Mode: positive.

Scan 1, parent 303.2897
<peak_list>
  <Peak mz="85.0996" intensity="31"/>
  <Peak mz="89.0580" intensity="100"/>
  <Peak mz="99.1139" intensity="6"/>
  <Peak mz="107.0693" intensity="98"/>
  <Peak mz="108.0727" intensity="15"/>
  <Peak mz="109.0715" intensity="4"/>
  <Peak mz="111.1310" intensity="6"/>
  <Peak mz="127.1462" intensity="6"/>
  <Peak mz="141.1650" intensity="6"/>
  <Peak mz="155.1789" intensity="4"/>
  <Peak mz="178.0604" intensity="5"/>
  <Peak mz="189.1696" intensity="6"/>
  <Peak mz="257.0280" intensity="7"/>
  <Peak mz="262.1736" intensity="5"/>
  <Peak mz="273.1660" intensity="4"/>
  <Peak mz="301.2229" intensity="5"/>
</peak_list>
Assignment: Ion formula probably C18H39O3+. This scan alone may not settle the call. Some main peaks are unassigned, so the spectrum may be mixed. Eluted at 7.2 min.

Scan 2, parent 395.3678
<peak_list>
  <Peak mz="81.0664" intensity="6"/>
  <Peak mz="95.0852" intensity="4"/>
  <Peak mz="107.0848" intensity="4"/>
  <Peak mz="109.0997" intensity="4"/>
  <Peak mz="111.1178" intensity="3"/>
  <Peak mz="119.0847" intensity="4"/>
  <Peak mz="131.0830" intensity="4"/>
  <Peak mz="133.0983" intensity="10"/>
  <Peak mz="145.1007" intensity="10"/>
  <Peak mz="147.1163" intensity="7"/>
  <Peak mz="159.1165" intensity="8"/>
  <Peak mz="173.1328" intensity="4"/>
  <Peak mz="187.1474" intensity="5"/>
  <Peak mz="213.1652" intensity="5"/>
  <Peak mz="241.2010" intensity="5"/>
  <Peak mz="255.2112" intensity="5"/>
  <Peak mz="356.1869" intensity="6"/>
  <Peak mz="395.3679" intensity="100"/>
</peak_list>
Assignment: Likely formula C29H50O2 ([M+H-2H2O]+, ion C29H47+). Eluted at 6.9 min.

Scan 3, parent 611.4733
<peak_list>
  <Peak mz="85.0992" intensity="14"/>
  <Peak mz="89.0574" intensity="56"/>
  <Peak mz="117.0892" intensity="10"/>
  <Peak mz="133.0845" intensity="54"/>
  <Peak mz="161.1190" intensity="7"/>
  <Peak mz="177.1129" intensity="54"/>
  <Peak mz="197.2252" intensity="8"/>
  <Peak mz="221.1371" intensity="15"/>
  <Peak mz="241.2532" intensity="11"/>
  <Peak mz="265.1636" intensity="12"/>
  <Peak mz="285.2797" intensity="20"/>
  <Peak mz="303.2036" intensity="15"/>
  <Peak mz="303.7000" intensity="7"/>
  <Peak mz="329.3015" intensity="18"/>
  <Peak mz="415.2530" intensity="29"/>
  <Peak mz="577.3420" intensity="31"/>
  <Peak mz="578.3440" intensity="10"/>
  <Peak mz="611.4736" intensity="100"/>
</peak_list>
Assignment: Ion formula probably C32H67O10+. This scan alone may not settle the call. Eluted at 7.1 min.

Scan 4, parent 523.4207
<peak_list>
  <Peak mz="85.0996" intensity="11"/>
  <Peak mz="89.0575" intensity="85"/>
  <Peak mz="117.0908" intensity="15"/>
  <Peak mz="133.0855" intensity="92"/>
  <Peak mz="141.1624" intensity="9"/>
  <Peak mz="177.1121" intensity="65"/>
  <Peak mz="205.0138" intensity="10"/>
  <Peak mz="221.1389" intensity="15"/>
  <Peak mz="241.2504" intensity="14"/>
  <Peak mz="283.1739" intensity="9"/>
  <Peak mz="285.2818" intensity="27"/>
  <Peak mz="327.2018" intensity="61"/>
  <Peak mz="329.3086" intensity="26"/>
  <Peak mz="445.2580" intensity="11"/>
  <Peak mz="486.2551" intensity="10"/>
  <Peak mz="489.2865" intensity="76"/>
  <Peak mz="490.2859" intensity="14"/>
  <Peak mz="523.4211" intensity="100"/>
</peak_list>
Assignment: Ion formula probably C28H59O8+. This scan alone may not settle the call. Eluted at 7.1 min.

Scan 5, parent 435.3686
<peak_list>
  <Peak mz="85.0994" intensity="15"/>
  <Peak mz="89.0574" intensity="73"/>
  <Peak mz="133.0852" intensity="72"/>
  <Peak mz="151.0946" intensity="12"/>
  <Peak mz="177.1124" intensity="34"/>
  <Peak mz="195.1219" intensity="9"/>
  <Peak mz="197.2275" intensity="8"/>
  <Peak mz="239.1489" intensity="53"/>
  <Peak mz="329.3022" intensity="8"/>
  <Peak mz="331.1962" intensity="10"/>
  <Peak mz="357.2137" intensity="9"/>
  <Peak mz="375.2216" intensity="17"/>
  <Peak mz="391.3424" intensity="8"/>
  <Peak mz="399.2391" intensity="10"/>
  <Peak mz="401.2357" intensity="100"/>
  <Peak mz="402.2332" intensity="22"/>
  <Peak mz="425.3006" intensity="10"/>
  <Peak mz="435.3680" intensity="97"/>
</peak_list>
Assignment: Likely formula C24H50O6 ([M+H]+, ion C24H51O6+). Eluted at 7.2 min.

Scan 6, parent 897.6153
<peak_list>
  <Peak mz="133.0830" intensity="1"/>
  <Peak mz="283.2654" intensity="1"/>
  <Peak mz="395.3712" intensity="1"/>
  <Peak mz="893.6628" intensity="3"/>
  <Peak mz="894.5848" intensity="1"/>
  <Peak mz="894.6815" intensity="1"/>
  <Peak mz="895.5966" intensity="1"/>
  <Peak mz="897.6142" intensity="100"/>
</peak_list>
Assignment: Ion formula probably C44H90NaO16+. Another ion of the same compound would help confirm this. Eluted at 7.0 min.

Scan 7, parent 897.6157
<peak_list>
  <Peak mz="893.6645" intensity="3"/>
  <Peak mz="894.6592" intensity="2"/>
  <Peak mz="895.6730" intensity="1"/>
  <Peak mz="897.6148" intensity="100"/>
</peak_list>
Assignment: Ion formula probably C44H90NaO16+. Another ion of the same compound would help confirm this. Eluted at 7.0 min.

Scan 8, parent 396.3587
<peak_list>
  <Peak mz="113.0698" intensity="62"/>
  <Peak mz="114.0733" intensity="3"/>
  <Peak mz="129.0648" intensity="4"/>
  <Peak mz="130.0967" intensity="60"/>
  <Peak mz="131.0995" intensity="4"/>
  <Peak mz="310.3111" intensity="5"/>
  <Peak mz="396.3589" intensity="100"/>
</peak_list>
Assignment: Ion formula probably C23H46N3O2+. This scan alone may not settle the call. Confidence 0.79. Eluted at 7.1 min.

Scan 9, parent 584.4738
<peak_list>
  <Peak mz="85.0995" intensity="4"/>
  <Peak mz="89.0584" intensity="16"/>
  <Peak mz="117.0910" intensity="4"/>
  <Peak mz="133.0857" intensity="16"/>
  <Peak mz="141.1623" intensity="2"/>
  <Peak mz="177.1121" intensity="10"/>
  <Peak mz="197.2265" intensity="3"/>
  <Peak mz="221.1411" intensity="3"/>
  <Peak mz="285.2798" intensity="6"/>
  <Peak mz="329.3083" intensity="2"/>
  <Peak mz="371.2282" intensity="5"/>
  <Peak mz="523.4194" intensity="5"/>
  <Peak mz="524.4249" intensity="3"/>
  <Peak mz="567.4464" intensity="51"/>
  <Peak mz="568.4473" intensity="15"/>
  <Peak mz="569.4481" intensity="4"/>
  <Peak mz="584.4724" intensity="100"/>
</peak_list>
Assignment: Neutral losses: NH3 to 567.4464. [M+NH4]+ of C30H62O9; a weak lead is CCCCCCCCCCCCCCOCCOCCOCCOCCOCCOCCOCCOCCO or something close to it. Class: Organooxygen compounds. Confidence 0.51. Eluted at 7.1 min.
Possible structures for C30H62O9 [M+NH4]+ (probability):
- CCCCCCCCCCCCCCOCCOCCOCCOCCOCCOCCOCCOCCO (0.51)
- something else (0.49)

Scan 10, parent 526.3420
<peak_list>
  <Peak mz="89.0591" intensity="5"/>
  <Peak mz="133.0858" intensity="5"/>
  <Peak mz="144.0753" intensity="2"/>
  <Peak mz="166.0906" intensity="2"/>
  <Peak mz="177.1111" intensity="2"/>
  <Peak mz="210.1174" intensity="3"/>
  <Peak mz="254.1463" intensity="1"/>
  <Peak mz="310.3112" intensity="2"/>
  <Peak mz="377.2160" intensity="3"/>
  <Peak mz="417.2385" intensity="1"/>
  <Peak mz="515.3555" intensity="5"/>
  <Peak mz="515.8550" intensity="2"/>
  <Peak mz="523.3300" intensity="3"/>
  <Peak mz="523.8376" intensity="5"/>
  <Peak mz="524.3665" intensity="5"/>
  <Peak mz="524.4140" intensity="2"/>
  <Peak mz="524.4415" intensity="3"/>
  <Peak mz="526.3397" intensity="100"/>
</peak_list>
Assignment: Low-mass fragments fit 133.0858 C6H13O3+, 89.0591 C4H9O2+. Possible markers: 133.0858 (polyethylene glycol unit), 89.0591 (polyethylene glycol unit). Eluted at 6.9 min.

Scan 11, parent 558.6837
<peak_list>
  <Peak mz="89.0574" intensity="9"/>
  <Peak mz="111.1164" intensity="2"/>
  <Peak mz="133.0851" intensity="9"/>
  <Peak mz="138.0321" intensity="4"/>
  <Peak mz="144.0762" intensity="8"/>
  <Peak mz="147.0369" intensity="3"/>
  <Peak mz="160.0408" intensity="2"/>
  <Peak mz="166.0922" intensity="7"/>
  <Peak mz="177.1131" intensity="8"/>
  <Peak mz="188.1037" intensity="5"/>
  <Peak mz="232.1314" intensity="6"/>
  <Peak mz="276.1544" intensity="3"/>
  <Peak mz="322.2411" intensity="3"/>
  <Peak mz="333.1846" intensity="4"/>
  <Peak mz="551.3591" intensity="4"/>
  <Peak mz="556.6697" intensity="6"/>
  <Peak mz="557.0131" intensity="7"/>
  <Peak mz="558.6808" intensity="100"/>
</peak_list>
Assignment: Low-mass fragments fit 144.0762 C5H10N3O2+, 111.1164 C8H15+. Eluted at 7.3 min.

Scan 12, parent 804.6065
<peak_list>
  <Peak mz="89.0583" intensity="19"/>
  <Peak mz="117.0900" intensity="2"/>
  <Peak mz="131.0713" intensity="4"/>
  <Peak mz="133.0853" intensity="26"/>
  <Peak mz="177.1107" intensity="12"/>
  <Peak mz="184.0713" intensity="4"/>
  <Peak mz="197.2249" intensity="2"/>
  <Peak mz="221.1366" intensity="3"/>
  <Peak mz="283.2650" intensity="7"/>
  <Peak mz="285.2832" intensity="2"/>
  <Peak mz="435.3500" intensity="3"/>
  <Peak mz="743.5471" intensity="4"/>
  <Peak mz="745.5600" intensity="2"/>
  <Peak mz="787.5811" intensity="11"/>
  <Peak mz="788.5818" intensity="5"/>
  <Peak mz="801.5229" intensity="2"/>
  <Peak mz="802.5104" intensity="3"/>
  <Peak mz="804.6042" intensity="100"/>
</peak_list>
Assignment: Neutral losses: NH3 to 787.5811. Ion formula probably C40H86NO14+. This scan alone may not settle the call. Eluted at 7.0 min.

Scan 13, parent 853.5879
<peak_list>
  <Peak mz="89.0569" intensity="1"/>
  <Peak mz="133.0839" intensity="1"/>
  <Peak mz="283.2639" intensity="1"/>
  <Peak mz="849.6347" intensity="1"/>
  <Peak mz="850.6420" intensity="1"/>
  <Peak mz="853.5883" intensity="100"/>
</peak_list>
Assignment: Ion formula probably C42H86NaO15+. Another ion of the same compound would help confirm this. Eluted at 7.0 min.

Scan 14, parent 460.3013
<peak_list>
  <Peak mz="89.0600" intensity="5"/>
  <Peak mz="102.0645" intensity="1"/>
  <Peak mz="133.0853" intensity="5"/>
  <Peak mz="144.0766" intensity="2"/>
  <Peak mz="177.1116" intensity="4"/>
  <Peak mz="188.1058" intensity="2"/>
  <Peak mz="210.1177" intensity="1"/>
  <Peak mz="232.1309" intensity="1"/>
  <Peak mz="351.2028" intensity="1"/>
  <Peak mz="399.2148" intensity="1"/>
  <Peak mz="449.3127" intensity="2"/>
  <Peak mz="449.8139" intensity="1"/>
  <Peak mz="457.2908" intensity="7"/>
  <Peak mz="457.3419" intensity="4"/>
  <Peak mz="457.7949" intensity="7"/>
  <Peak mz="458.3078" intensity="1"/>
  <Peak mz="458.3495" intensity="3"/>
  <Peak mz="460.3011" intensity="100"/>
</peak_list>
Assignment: Low-mass fragments fit 144.0766 C5H10N3O2+, 89.0600 C4H9O2+. Possible markers: 89.0600 (polyethylene glycol unit). Eluted at 7.0 min.

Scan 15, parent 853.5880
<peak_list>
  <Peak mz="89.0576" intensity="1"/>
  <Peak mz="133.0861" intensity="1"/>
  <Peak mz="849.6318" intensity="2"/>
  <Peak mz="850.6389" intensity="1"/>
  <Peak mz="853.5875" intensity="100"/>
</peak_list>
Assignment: Ion formula probably C42H86NaO15+. Another ion of the same compound would help confirm this. Eluted at 7.0 min.

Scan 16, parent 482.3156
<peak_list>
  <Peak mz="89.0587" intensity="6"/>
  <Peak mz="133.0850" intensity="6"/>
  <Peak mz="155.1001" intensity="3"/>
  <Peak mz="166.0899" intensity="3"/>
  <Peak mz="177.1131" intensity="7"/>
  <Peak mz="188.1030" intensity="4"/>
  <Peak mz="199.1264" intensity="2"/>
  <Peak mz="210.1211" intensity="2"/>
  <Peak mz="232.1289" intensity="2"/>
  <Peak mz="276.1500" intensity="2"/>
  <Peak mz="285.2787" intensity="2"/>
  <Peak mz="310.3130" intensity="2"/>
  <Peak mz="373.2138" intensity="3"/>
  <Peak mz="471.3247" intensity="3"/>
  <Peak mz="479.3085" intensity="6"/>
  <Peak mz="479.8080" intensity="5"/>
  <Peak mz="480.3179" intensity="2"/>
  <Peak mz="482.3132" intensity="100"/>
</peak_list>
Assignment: No annotation. Eluted at 6.9 min.

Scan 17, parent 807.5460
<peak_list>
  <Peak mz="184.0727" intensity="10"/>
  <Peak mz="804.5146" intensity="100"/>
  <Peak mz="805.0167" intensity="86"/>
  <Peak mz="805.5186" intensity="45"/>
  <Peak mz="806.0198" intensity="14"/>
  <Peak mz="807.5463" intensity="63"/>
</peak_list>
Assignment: Ion formula probably C40H80NaO14+. Another ion of the same compound would help confirm this. Eluted at 7.3 min.

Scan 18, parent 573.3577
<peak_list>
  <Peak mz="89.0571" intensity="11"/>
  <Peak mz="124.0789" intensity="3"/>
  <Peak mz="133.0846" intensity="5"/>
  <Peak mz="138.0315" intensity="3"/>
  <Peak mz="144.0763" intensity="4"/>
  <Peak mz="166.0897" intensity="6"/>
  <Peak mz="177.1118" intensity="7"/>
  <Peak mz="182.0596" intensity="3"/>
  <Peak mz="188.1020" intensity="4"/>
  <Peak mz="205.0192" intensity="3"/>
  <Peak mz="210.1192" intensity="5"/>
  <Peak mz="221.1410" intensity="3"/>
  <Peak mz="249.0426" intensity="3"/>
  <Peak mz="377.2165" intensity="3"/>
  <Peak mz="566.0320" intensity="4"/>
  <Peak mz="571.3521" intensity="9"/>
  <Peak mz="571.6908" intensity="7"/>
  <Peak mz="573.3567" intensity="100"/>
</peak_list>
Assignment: Low-mass fragments fit 144.0763 C5H10N3O2+. Eluted at 7.3 min.

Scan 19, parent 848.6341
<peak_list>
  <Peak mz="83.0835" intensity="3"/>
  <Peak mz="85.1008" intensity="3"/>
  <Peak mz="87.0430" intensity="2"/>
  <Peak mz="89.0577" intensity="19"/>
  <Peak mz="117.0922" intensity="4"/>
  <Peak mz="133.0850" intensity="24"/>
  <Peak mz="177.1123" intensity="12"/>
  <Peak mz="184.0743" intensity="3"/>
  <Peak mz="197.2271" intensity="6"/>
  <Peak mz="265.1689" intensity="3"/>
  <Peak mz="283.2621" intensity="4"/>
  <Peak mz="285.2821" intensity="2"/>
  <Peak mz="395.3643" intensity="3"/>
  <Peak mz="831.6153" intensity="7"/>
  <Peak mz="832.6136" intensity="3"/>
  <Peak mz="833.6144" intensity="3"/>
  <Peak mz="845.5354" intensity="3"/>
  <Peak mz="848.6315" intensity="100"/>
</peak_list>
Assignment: Ion formula probably C42H90NO15+. This scan alone may not settle the call. Eluted at 7.0 min.

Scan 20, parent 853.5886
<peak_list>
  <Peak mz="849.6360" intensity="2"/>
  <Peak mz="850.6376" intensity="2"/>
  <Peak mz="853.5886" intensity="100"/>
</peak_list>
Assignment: Ion formula probably C42H86NaO15+. Another ion of the same compound would help confirm this. Eluted at 7.0 min.

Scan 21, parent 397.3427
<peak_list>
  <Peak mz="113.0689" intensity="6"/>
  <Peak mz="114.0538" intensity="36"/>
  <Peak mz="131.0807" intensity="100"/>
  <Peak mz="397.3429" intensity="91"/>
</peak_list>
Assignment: Ion formula probably C26H46NaO+. May be an in-source fragment. Some main peaks are unassigned, so the spectrum may be mixed. Eluted at 7.3 min.

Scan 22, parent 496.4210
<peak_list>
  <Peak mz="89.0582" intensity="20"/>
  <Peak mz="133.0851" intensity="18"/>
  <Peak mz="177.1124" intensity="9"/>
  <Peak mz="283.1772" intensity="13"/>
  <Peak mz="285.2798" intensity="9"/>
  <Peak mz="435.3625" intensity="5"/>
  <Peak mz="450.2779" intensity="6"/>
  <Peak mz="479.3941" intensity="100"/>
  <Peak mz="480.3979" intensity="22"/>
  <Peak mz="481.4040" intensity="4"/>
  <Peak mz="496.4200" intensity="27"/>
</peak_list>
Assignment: Neutral losses: NH3 to 479.3941. Ion formula probably C26H58NO7+. This scan alone may not settle the call. Confidence 0.73. Eluted at 7.1 min.
Possible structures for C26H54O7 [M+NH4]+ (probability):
- 3,6,9,12,15,18-Hexaoxadotriacontan-1-ol, CCCCCCCCCCCCCCOCCOCCOCCOCCOCCOCCO (0.24)
- something else (0.76)

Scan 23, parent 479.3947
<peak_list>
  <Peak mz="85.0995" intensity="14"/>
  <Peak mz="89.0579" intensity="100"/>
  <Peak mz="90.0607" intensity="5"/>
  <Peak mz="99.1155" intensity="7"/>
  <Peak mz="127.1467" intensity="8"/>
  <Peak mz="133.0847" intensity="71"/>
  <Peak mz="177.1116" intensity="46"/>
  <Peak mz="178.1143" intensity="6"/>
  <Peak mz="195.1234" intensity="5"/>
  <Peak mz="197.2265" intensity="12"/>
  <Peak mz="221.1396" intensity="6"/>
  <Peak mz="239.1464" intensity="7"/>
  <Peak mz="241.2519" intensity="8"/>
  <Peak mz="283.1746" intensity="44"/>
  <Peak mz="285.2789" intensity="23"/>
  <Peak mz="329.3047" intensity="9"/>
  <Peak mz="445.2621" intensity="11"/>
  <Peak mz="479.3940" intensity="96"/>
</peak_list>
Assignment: Likely formula C26H54O7 ([M+H]+, ion C26H55O7+). This scan alone may not settle the call. Confidence 0.75. Eluted at 7.1 min.
Possible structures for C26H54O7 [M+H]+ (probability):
- 3,6,9,12,15,18-Hexaoxadotriacontan-1-ol, CCCCCCCCCCCCCCOCCOCCOCCOCCOCCOCCO (0.18)
- CCCCCCCCCCOCCOCCOCCOCCOCCOCCCCCCO (0.03)
- something else (0.79)

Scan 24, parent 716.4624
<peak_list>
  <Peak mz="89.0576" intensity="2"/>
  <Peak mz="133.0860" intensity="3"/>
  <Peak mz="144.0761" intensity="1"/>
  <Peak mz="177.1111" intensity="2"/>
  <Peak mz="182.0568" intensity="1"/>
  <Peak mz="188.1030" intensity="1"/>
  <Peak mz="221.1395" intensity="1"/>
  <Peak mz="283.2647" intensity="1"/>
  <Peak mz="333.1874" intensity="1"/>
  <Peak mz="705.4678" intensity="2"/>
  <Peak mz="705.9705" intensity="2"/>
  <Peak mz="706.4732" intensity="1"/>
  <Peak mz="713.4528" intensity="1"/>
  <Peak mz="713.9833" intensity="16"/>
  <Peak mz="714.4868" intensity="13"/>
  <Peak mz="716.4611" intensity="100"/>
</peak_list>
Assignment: Ion formula probably C34H70NO12S+. This scan alone may not settle the call. Eluted at 7.4 min.

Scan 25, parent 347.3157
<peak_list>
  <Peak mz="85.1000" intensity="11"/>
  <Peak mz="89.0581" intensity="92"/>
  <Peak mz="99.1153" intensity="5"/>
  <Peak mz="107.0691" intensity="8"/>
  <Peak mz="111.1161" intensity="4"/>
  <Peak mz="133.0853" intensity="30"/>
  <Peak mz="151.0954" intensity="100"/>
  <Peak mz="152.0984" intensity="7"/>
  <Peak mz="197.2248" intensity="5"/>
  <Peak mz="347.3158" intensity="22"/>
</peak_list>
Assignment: Likely formula C20H42O4 ([M+H]+, ion C20H43O4+). This scan alone may not settle the call. Confidence 0.85. Eluted at 7.2 min.
Possible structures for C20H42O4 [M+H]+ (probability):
- 2-[2-(2-tetradecoxyethoxy)ethoxy]ethanol, CCCCCCCCCCCCCCOCCOCCOCCO (0.34)
- 2-[2-(2-tetradecan-5-yloxyethoxy)ethoxy]ethanol, CCCCCCCCCC(CCCC)OCCOCCOCCO (0.03)
- something else (0.63)
